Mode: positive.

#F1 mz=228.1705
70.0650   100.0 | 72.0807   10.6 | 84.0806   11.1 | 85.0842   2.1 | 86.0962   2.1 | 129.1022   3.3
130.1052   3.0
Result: Ion C11H22N3O2+, likely [M+H]+ of C11H21N3O2; structure open. Class: Carboxylic acids and derivatives. It comes off at 756 s. Energy setting: 50.
Peaks:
  m/z 70.0650 C4H8N+
  m/z 72.0807 C4H10N+
  m/z 84.0806 C5H10N+

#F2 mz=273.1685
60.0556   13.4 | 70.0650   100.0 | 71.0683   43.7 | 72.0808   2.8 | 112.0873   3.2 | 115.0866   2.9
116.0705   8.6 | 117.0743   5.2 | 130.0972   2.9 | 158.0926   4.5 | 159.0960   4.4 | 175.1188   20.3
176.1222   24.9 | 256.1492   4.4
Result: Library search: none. No confident formula. Low-mass fragments fit 70.0650 C4H8N+. Often a marker: 70.0650 (proline immonium); isomers are possible. The spectrum may be mixed. It comes off at 754 s. Energy setting: 50.

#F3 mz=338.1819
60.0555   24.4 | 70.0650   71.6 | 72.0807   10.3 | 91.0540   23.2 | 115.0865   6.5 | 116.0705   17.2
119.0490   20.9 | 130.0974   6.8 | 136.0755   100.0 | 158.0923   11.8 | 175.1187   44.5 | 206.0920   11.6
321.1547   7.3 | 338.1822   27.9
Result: [M+H]+ of C15H23N5O4; probably Kyotorphin, N=C(N)NCCCC(NC(=O)C(N)Cc1ccc(O)cc1)C(=O)O or a near isomer. Class: Carboxylic acids and derivatives. It comes off at 751 s. Energy setting: 50.
Chance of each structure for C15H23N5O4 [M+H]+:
  0.82 Kyotorphin, N=C(N)NCCCC(NC(=O)C(N)Cc1ccc(O)cc1)C(=O)O
  0.18 none of these
Peaks:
  m/z 70.0650 C4H8N+
  m/z 72.0807 C4H10N+
  m/z 91.0540 C7H7+
  m/z 115.0865 C5H11N2O+
  m/z 116.0705 C5H10NO2+
  m/z 119.0490 C8H7O+
  m/z 130.0974 C5H12N3O+
  m/z 136.0755 C8H10NO+
  m/z 158.0923 C6H12N3O2+
  m/z 175.1187 C6H15N4O2+
  m/z 206.0920 C10H12N3O2+
  m/z 321.1547 C15H21N4O4+
  m/z 338.1822 C15H24N5O4+ (precursor)

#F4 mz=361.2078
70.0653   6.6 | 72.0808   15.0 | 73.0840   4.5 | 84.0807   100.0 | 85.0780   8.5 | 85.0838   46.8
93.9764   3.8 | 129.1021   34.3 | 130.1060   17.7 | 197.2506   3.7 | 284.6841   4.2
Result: [M+H]+ of C15H28N4O6; a weak lead is Lys-Val-Asp, CC(C)C(NC(=O)C(N)CCCCN)C(=O)NC(CC(=O)O)C(=O)O or something close to it. It comes off at 755 s. Energy setting: 50.
Chance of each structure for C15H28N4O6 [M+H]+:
  0.18 Lys-Val-Asp, CC(C)C(NC(=O)C(N)CCCCN)C(=O)NC(CC(=O)O)C(=O)O
  0.82 none of these
Peaks:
  m/z 70.0653 C4H8N+
  m/z 72.0808 C4H10N+
  m/z 84.0807 C5H10N+
  m/z 129.1021 C6H13N2O+

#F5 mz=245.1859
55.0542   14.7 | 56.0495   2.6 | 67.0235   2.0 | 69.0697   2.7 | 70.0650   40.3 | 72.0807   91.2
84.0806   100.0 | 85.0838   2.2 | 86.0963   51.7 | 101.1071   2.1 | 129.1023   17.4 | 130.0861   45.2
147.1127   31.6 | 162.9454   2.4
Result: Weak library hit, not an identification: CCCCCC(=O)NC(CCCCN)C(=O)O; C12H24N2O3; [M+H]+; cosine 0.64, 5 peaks. No confident formula. Low-mass fragments fit 147.1127 C6H15N2O2+, 130.0861 C6H12NO2+, 129.1023 C6H13N2O+, 86.0963 C5H12N+, 84.0806 C5H10N+, 72.0807 C4H10N+, 70.0650 C4H8N+, 55.0542 C4H7+. Often a marker: 86.0963 (leucine or isoleucine immonium), 84.0806 (lysine or pipecolate immonium), 70.0650 (proline immonium); isomers are possible. It comes off at 755 s. Energy setting: 50.

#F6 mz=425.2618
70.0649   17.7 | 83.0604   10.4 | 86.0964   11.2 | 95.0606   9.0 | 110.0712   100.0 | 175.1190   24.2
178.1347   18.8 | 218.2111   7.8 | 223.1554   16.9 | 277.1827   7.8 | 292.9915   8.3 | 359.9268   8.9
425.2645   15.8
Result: [M+H]+ of C18H32N8O4; a weak lead is CC(C)CC(NC(=O)C(N)Cc1cnc[nH]1)C(=O)NC(CCCN=C(N)N)C(=O)O or something close to it. It comes off at 754 s. Energy setting: 50.
Chance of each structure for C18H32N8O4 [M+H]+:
  0.16 CC(C)CC(NC(=O)C(N)Cc1cnc[nH]1)C(=O)NC(CCCN=C(N)N)C(=O)O
  0.11 histidylisoleucylarginine, CCC(C)C(NC(=O)C(N)Cc1cnc[nH]1)C(=O)NC(CCCN=C(N)N)C(=O)O
  0.73 none of these
Peaks:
  m/z 70.0649 C4H8N+
  m/z 83.0604 C4H7N2+
  m/z 86.0964 C5H12N+
  m/z 95.0606 C5H7N2+
  m/z 110.0712 C5H8N3+
  m/z 175.1190 C6H15N4O2+
  m/z 178.1347 C12H18O+•
  m/z 218.2111 C12H28NO2+
  m/z 223.1554 C11H19N4O+
  m/z 425.2645 C18H33N8O4+ (precursor)

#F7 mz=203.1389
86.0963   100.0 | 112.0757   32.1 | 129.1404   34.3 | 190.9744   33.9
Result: Ion C9H19N2O3+, likely [M+H]+ of C9H18N2O3; structure open. Class: Carboxylic acids and derivatives. It comes off at 755 s. Energy setting: 50.
Chance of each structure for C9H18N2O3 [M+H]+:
  0.09 Leu-ala, CC(C)CC(N)C(=O)NC(C)C(=O)O
  0.03 Ala-Ile, CCC(C)C(NC(=O)C(C)N)C(=O)O
  0.88 none of these
Peaks:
  m/z 86.0963 C5H12N+
  m/z 112.0757 C6H10NO+

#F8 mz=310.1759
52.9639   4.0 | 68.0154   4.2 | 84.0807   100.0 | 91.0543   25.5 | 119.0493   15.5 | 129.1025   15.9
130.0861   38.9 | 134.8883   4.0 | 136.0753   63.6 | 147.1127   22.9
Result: [M+H]+ of C15H23N3O4; probably tyrosyllysine, NCCCCC(NC(=O)C(N)Cc1ccc(O)cc1)C(=O)O or a near isomer. Class: Carboxylic acids and derivatives. It comes off at 752 s. Energy setting: 50.
Chance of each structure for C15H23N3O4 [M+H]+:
  0.73 tyrosyllysine, NCCCCC(NC(=O)C(N)Cc1ccc(O)cc1)C(=O)O
  0.27 none of these
Peaks:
  m/z 84.0807 C5H10N+
  m/z 91.0543 C7H7+
  m/z 119.0493 C8H7O+
  m/z 129.1025 C6H13N2O+
  m/z 130.0861 C6H12NO2+
  m/z 136.0753 C8H10NO+
  m/z 147.1127 C6H15N2O2+

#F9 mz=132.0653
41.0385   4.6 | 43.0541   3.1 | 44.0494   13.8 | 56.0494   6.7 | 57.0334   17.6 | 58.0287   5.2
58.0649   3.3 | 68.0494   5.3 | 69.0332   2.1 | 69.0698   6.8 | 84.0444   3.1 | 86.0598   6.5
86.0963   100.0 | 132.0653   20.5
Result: Composition C5H10NO3+; not identified further. Some main peaks are unassigned, so the spectrum may be mixed. The spectrum may be mixed. It comes off at 749 s. Energy setting: 50.

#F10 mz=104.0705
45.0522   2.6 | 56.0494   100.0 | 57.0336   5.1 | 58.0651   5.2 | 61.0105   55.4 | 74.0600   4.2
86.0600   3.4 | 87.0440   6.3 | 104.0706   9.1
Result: Ion C4H10NO2+, likely [M+H]+ of C4H9NO2; structure open. It comes off at 752 s. Energy setting: 50.
Chance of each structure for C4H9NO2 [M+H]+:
  0.11 (3-aminooxetan-3-yl)methanol, NC1(CO)COC1
  0.89 none of these
Peaks:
  m/z 56.0494 C3H6N+
  m/z 57.0336 C3H5O+
  m/z 58.0651 C3H8N+
  m/z 74.0600 C3H8NO+
  m/z 87.0440 C4H7O2+
  m/z 104.0706 C4H10NO2+ (precursor)

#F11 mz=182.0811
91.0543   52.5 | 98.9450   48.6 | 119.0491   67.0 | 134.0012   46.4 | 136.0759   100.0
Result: Ion C9H12NO3+, likely [M+H]+ of C9H11NO3; structure open. It comes off at 754 s. Energy setting: 50.
Chance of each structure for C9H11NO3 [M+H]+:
  0.37 3-Hydroxyphenylalanine, NC(Cc1cccc(O)c1)C(=O)O
  0.03 o-Tyrosine, NC(Cc1ccccc1O)C(=O)O
  0.60 none of these
Peaks:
  m/z 91.0543 C7H7+
  m/z 119.0491 C8H7O+
  m/z 136.0759 C8H10NO+

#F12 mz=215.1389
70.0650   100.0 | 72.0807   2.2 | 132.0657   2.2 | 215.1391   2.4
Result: [M+H]+ of C10H18N2O3; probably H-Pro-Val-OH, CC(C)C(NC(=O)C1CCCN1)C(=O)O or a near isomer. Class: Carboxylic acids and derivatives. It comes off at 755 s. Energy setting: 50.
Chance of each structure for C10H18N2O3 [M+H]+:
  0.77 H-Pro-Val-OH, CC(C)C(NC(=O)C1CCCN1)C(=O)O
  0.23 none of these
Peaks:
  m/z 70.0650 C4H8N+
  m/z 215.1391 C10H19N2O3+ (precursor)

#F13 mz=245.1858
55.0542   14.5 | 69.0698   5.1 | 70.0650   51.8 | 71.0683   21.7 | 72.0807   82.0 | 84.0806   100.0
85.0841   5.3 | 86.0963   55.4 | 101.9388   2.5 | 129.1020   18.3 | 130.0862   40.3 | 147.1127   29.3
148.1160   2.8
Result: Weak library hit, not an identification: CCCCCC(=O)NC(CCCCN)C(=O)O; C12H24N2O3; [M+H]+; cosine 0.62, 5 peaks. No confident formula. Low-mass fragments fit 147.1127 C6H15N2O2+, 130.0862 C6H12NO2+, 129.1020 C6H13N2O+, 86.0963 C5H12N+, 84.0806 C5H10N+, 72.0807 C4H10N+, 70.0650 C4H8N+, 69.0698 C5H9+, 55.0542 C4H7+. Often a marker: 86.0963 (leucine or isoleucine immonium), 84.0806 (lysine or pipecolate immonium), 70.0650 (proline immonium); isomers are possible. The spectrum may be mixed. It comes off at 751 s. Energy setting: 50.

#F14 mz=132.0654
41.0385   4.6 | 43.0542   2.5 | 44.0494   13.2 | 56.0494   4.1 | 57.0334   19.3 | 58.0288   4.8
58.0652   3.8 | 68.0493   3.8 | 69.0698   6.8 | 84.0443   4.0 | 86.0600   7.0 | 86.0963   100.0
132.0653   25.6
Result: Composition C5H10NO3+; not identified further. Some main peaks are unassigned, so the spectrum may be mixed. The spectrum may be mixed. It comes off at 754 s. Energy setting: 50.

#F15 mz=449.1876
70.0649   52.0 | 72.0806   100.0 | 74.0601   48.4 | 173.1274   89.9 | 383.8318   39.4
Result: Ion C17H29N4O10+, likely [M+H]+ of C17H28N4O10; structure open. Class: Polypeptides. A better scan would help confirm this. It comes off at 751 s. Energy setting: 50.
Chance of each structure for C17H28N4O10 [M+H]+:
  0.08 CC(C)C(NC(=O)C(N)C(C)O)C(=O)NC(CC(=O)O)C(=O)NC(CC(=O)O)C(=O)O (in silico)
  0.04 CC(C)C(NC(=O)C(N)C(C)O)C(=O)NC(CC(=O)NC(CC(=O)O)C(=O)O)C(=O)O (in silico)
  0.88 none of these
Peaks:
  m/z 70.0649 C4H8N+
  m/z 72.0806 C4H10N+
  m/z 74.0601 C3H8NO+
  m/z 173.1274 C8H17N2O2+

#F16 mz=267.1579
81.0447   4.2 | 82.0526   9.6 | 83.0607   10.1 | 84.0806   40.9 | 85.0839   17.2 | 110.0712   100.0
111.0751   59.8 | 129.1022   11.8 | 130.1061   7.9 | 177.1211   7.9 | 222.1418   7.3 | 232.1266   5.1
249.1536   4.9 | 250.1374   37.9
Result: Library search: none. No confident formula. Low-mass fragments fit 129.1022 C6H13N2O+, 110.0712 C5H8N3+, 84.0806 C5H10N+, 83.0607 C4H7N2+. Often a marker: 110.0712 (histidine immonium), 84.0806 (lysine or pipecolate immonium); isomers are possible. The spectrum may be mixed. It comes off at 751 s. Energy setting: 50.

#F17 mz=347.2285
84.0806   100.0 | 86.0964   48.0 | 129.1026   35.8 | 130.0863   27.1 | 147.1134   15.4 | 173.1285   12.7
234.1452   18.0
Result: [M+H]+ of C15H30N4O5; a weak lead is isoleucylseryllysine, CCC(C)C(N)C(=O)NC(CO)C(=O)NC(CCCCN)C(=O)O or something close to it. Class: Polypeptides. It comes off at 752 s. Energy setting: 50.
Chance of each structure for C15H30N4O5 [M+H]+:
  0.23 isoleucylseryllysine, CCC(C)C(N)C(=O)NC(CO)C(=O)NC(CCCCN)C(=O)O
  0.03 Leu-Ser-Lys, CC(C)CC(N)C(=O)NC(CO)C(=O)NC(CCCCN)C(=O)O
  0.74 none of these
Peaks:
  m/z 84.0806 C5H10N+
  m/z 86.0964 C5H12N+
  m/z 129.1026 C6H13N2O+
  m/z 130.0863 C6H12NO2+
  m/z 147.1134 C6H15N2O2+
  m/z 173.1285 C8H17N2O2+
  m/z 234.1452 C9H20N3O4+

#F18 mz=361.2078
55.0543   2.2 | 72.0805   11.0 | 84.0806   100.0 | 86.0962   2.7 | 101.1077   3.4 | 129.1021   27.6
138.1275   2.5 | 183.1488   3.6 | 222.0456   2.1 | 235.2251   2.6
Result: [M+H]+ of C15H28N4O6; a weak lead is Lys-Val-Asp, CC(C)C(NC(=O)C(N)CCCCN)C(=O)NC(CC(=O)O)C(=O)O or something close to it. It comes off at 751 s. Energy setting: 50.
Chance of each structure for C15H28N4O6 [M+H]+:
  0.46 Lys-Val-Asp, CC(C)C(NC(=O)C(N)CCCCN)C(=O)NC(CC(=O)O)C(=O)O
  0.54 none of these
Peaks:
  m/z 72.0805 C4H10N+
  m/z 84.0806 C5H10N+
  m/z 129.1021 C6H13N2O+

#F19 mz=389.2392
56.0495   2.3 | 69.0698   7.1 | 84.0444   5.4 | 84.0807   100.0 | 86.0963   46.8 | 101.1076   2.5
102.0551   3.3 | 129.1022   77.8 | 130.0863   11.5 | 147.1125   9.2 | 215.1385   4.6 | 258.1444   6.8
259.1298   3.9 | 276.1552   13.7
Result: [M+H]+ of C17H32N4O6; a weak lead is Lys-Ile-Glu, CCC(C)C(NC(=O)C(N)CCCCN)C(=O)NC(CCC(=O)O)C(=O)O or something close to it. It comes off at 755 s. Energy setting: 50.
Chance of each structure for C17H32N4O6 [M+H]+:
  0.30 Lys-Ile-Glu, CCC(C)C(NC(=O)C(N)CCCCN)C(=O)NC(CCC(=O)O)C(=O)O
  0.11 Lys-Leu-Glu, CC(C)CC(NC(=O)C(N)CCCCN)C(=O)NC(CCC(=O)O)C(=O)O
  0.59 none of these
Peaks:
  m/z 69.0698 C5H9+
  m/z 84.0444 C4H6NO+
  m/z 84.0807 C5H10N+
  m/z 86.0963 C5H12N+
  m/z 129.1022 C6H13N2O+
  m/z 130.0863 C6H12NO2+
  m/z 147.1125 C6H15N2O2+
  m/z 215.1385 C10H19N2O3+
  m/z 258.1444 C11H20N3O4+
  m/z 276.1552 C11H22N3O5+

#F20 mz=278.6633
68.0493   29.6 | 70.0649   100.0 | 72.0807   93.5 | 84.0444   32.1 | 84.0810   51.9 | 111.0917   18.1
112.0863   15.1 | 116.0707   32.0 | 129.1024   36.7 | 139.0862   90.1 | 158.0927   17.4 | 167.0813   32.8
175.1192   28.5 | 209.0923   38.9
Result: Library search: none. No confident formula. Low-mass fragments fit 72.0807 C4H10N+, 70.0649 C4H8N+, 68.0493 C4H6N+. Often a marker: 70.0649 (proline immonium); isomers are possible. It comes off at 752 s. Energy setting: 50.

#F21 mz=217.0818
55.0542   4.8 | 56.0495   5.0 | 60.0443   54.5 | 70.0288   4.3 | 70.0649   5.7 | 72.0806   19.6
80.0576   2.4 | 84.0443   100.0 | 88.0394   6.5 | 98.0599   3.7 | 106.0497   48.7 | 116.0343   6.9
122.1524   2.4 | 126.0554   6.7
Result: [M+H]+ of C8H12N2O5; a weak lead is O=C1CCC(C(=O)NC(CO)C(=O)O)N1 or something close to it. Class: Carboxylic acids and derivatives. It comes off at 752 s. Energy setting: 50.
Chance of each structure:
  0.46 O=C1CCC(C(=O)NC(CO)C(=O)O)N1 as [M+H]+
  0.09 H-glu-ser-oh, NC(CCC(=O)O)C(=O)NC(CO)C(=O)O as [M+H-H2O]+
  0.45 none of these
Peaks:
  m/z 55.0542 C4H7+
  m/z 56.0495 C3H6N+
  m/z 60.0443 C2H6NO+
  m/z 70.0288 C3H4NO+
  m/z 70.0649 C4H8N+
  m/z 72.0806 C4H10N+
  m/z 84.0443 C4H6NO+
  m/z 88.0394 C3H6NO2+
  m/z 106.0497 C3H8NO3+
  m/z 116.0343 C4H6NO3+
  m/z 126.0554 C6H8NO2+

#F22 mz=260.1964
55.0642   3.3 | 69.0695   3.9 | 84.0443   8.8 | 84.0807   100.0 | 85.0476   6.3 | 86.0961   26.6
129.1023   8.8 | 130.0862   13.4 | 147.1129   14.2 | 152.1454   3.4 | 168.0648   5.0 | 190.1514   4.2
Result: [M+H]+ of C12H25N3O3; a weak lead is H-Lys-Leu-OH, CC(C)CC(NC(=O)C(N)CCCCN)C(=O)O or something close to it. Class: Carboxylic acids and derivatives. It comes off at 753 s. Energy setting: 50.
Chance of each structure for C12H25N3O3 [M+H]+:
  0.55 H-Lys-Leu-OH, CC(C)CC(NC(=O)C(N)CCCCN)C(=O)O
  0.04 Lysyl-Isoleucine, CCC(C)C(NC(=O)C(N)CCCCN)C(=O)O
  0.41 none of these
Peaks:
  m/z 84.0443 C4H6NO+
  m/z 84.0807 C5H10N+
  m/z 86.0961 C5H12N+
  m/z 129.1023 C6H13N2O+
  m/z 130.0862 C6H12NO2+
  m/z 147.1129 C6H15N2O2+

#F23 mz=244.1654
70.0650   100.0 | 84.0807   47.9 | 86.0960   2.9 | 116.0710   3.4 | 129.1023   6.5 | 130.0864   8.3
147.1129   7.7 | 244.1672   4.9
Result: [M+H]+ of C11H21N3O3; a weak lead is Lysylproline, NCCCCC(N)C(=O)N1CCCC1C(=O)O or something close to it. Class: Carboxylic acids and derivatives. It comes off at 754 s. Energy setting: 50.
Chance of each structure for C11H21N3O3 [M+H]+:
  0.17 Lysylproline, NCCCCC(N)C(=O)N1CCCC1C(=O)O
  0.14 prolyllysine, NCCCCC(NC(=O)C1CCCN1)C(=O)O
  0.69 none of these
Peaks:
  m/z 70.0650 C4H8N+
  m/z 84.0807 C5H10N+
  m/z 129.1023 C6H13N2O+
  m/z 130.0864 C6H12NO2+
  m/z 147.1129 C6H15N2O2+
  m/z 244.1672 C11H22N3O3+ (precursor)

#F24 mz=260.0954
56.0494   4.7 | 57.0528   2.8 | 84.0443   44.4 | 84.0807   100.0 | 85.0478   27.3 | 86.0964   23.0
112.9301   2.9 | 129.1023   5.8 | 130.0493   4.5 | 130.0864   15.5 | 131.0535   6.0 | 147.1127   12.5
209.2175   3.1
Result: Composition C10H15N2O6+; not identified further. Class: Carboxylic acids and derivatives. The selected precursor is its M+1 isotope peak. The spectrum may be mixed. It comes off at 750 s. Energy setting: 50.

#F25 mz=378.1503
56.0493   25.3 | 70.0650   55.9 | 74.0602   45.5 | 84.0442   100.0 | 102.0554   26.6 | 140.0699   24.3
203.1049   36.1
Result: [M+H]+ of C14H23N3O9; a weak lead is Thr-Glu-Glu, CC(O)C(N)C(=O)NC(CCC(=O)O)C(=O)NC(CCC(=O)O)C(=O)O or something close to it. It comes off at 756 s. Energy setting: 50.
Chance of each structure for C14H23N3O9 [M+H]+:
  0.51 Thr-Glu-Glu, CC(O)C(N)C(=O)NC(CCC(=O)O)C(=O)NC(CCC(=O)O)C(=O)O
  0.49 none of these
Peaks:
  m/z 56.0493 C3H6N+
  m/z 70.0650 C4H8N+
  m/z 74.0602 C3H8NO+
  m/z 84.0442 C4H6NO+
  m/z 102.0554 C4H8NO2+
  m/z 140.0699 C7H10NO2+
  m/z 203.1049 C11H13N3O+•

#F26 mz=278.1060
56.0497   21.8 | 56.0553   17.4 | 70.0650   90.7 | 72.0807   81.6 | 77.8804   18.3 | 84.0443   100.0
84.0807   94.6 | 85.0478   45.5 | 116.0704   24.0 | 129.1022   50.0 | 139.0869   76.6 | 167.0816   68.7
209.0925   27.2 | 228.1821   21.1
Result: Likely .gamma.-Glutamyl-L-glutamic Acid, NC(CCC(=O)NC(CCC(=O)O)C(=O)O)C(=O)O (C10H16N2O7, [M+H]+). Class: Carboxylic acids and derivatives. The selected precursor is its M+1 isotope peak. It comes off at 750 s. Energy setting: 50.

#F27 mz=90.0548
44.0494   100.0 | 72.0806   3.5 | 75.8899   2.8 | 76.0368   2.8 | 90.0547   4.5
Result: Tentatively Alanine, CC(N)C(=O)O (C3H7NO2, [M+H]+). Class: Carboxylic acids and derivatives. It comes off at 753 s. Energy setting: 50.
Chance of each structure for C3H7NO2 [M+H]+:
  0.51 Alanine, CC(N)C(=O)O
  0.13 Sarcosine, CNCC(=O)O
  0.36 none of these
Peaks:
  m/z 44.0494 C2H6N+
  m/z 90.0547 C3H8NO2+ (precursor)

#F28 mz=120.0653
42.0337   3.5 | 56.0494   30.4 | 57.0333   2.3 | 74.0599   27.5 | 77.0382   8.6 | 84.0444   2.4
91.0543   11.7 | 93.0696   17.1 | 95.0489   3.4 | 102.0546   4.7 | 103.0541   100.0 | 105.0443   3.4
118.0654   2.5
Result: Composition C4H10NO3+; not identified further. It comes off at 753 s. Energy setting: 50.

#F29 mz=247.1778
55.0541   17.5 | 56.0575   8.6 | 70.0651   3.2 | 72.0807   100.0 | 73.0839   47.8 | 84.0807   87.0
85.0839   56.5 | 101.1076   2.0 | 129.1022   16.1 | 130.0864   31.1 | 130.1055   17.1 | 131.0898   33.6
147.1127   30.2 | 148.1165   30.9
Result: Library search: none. No confident formula. Low-mass fragments fit 147.1127 C6H15N2O2+, 130.0864 C6H12NO2+, 129.1022 C6H13N2O+, 84.0807 C5H10N+, 72.0807 C4H10N+, 55.0541 C4H7+. Often a marker: 84.0807 (lysine or pipecolate immonium); isomers are possible. The spectrum may be mixed. It comes off at 750 s. Energy setting: 50.

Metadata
Source: Escherichia coli
Acquired on: Thermo Orbitrap Exploris 240
Run details: dose: 4x MIC; time: 0 h; strain: clinical isolate; material: culture supernatant
Study: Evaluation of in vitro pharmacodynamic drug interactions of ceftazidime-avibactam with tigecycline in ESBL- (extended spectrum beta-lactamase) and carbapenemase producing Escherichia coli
